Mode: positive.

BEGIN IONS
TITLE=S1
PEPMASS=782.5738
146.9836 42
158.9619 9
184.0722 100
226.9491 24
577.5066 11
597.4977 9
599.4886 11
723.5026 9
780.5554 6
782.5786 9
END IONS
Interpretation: Tentatively the lipid PC 36:4 (C44H80NO8P, [M+H]+). A better scan would help confirm this. Elutes at 10.7 min.
Assigned peaks: 597.4977 = C36H70O4P+; 184.0722 = C5H15NO4P+; 146.9836 = C4H4O4P+

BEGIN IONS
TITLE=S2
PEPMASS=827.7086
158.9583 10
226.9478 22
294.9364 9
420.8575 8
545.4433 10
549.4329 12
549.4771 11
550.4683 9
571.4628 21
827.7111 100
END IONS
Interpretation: Ion formula probably C53H95O6+. Elutes at 11.4 min.

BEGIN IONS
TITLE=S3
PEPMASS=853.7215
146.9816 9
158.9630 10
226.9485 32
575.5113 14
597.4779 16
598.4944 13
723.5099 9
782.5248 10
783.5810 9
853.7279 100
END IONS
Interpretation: Ion formula probably C55H97O6+. A better scan would help confirm this. Elutes at 12.2 min.

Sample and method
Source given for the study: animalia
Mass spectrometer: maXis
Preparation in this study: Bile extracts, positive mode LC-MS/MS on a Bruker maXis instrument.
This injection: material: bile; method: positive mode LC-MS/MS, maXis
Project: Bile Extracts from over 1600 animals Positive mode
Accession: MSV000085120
